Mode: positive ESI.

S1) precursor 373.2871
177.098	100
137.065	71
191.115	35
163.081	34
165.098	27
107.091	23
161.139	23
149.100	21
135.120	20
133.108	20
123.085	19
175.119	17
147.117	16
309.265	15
Low-mass fragments fit 161.139 C6H17N4O+, 147.117 C11H15+. Observed at 10.6 min.

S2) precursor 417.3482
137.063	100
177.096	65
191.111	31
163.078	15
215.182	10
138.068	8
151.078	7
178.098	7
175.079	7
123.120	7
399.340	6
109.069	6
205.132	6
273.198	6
Tentative composition C26H45N2O2+. Some main peaks are unassigned, so the spectrum may be mixed. Observed at 9.6 min.

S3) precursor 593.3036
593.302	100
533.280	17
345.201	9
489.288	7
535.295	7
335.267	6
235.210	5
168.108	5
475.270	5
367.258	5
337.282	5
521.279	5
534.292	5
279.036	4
Losses from the precursor: C2H4O2 to 533.280. Observed at 12.2 min.

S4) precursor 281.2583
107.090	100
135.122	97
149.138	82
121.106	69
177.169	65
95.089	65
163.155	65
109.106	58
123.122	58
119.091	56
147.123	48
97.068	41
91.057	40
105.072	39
Unknown. Observed at 10.7 min.

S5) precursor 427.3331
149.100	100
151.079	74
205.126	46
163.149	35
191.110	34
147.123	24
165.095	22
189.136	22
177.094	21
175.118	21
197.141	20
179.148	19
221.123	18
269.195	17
Low-mass fragments fit 147.123 C5H15N4O+. Observed at 9.7 min.

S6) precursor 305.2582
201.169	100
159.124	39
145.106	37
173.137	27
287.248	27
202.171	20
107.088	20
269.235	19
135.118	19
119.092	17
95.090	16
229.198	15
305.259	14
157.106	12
Tentative composition C19H33N2O+. Some main peaks are unassigned, so the spectrum may be mixed. Observed at 10.6 min.

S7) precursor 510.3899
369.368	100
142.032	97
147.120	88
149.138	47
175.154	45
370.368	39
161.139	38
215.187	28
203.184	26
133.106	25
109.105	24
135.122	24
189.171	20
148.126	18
Losses from the precursor: C2H8NO4P to 369.368. Low-mass fragments fit 161.139 C6H17N4O+, 149.138 C5H17N4O+. Observed at 11.0 min.

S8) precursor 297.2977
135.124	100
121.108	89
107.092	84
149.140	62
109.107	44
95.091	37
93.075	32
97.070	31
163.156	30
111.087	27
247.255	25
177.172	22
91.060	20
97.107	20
No annotation. Observed at 12.0 min.

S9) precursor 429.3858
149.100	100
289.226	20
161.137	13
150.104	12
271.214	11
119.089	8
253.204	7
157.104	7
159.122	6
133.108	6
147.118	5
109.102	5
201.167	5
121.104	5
Ranked ion formulas (unconfirmed): C25H53N2OS+ (43% of fragment height). Observed at 9.9 min.

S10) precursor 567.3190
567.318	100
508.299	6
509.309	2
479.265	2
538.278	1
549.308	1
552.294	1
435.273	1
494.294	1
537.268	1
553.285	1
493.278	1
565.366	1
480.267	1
Losses from the precursor: H2O to 549.308, C5H8O4 to 435.273. Observed at 10.5 min.

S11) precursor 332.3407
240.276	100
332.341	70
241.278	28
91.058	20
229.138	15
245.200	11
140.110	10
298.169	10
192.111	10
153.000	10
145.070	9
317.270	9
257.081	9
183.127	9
Unknown. Observed at 9.7 min.

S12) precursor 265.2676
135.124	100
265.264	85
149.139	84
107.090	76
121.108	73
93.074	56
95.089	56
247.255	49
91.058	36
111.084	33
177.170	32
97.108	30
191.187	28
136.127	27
No annotation. Observed at 12.0 min.

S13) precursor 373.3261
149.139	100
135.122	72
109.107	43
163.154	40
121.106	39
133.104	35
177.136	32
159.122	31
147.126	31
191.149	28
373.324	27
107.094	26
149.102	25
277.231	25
Low-mass fragments fit 163.154 C6H19N4O+, 149.139 C5H17N4O+. Observed at 11.9 min.

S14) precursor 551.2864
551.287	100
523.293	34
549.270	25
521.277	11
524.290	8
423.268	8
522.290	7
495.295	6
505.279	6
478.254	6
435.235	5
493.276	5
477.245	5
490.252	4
Losses from the precursor: CO to 523.293, CH2O to 521.277, CH2O2 to 505.279. Observed at 11.6 min.

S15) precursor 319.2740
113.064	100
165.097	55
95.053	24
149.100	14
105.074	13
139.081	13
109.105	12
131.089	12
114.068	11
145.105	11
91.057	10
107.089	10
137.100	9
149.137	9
Not annotated. Observed at 10.5 min.

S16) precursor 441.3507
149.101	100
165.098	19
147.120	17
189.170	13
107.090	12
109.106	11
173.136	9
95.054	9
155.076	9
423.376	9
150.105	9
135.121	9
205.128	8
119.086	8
Low-mass fragments fit 119.086 C9H11+. Observed at 9.6 min.

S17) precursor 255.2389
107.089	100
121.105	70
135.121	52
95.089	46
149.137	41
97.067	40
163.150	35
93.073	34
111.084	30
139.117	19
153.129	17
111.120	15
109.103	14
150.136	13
Unknown. Observed at 9.1 min.

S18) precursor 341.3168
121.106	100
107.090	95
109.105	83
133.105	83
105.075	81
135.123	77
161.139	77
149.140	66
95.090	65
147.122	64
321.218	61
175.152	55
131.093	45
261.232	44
Tentative composition C20H41N2O2+. This spectrum alone may not be enough to confirm it. Some main peaks are unassigned, so the spectrum may be mixed. Observed at 10.6 min.

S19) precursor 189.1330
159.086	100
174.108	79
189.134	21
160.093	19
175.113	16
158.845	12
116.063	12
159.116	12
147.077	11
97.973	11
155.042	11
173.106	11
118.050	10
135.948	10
Not annotated. Observed at 9.2 min.

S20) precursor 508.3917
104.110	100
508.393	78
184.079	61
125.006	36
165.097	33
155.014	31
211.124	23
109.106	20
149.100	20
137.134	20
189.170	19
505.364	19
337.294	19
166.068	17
Unknown. Observed at 9.6 min.

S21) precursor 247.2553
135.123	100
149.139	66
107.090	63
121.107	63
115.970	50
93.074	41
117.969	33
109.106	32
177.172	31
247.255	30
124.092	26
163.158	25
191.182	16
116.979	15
No confident match or formula. Observed at 12.0 min.

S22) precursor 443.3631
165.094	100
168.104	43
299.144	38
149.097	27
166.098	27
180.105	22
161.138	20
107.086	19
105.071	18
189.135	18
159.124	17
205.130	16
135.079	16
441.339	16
Tentative composition C28H47N2O2+. Some main peaks are unassigned, so the spectrum may be mixed. Observed at 9.4 min.

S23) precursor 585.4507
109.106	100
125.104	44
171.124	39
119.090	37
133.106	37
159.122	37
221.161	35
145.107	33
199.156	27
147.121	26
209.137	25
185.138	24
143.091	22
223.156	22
Low-mass fragments fit 145.107 C5H13N4O+, 143.091 C5H11N4O+. Observed at 12.8 min.

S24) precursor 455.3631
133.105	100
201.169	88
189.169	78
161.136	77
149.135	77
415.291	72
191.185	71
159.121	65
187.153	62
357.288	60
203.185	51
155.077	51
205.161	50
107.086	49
Tentative composition C29H47N2O2+. Some main peaks are unassigned, so the spectrum may be mixed. Observed at 8.9 min.

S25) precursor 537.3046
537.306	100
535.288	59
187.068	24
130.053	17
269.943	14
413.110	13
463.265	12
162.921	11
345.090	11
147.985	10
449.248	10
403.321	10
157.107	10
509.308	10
Losses from the precursor: CO to 509.308. Observed at 12.9 min.

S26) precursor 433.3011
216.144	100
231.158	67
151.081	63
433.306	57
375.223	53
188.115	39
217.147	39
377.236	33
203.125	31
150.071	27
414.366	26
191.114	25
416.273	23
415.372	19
Losses from the precursor: NH3 to 416.273, C4H8 to 377.236. Observed at 12.9 min.

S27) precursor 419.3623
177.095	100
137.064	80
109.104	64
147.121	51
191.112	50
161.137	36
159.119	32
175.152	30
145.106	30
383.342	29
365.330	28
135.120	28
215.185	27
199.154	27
Tentative composition C26H47N2O2+. Some main peaks are unassigned, so the spectrum may be mixed. Observed at 9.7 min.

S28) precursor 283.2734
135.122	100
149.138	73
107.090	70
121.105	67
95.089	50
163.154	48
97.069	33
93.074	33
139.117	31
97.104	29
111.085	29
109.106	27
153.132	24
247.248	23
No annotation. Observed at 10.3 min.

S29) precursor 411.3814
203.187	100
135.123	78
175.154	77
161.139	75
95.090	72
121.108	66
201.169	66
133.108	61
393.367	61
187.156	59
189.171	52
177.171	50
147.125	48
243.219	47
Low-mass fragments fit 161.139 C6H17N4O+, 147.125 C5H15N4O+. Observed at 11.9 min.

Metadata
Organisms in the study include: Homo sapiens, Rattus norvegicus
Mass spectrometer: maXis
Preparation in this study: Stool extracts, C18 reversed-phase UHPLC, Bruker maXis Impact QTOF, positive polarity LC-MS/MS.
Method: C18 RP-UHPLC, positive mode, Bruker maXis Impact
Material: stool
Study: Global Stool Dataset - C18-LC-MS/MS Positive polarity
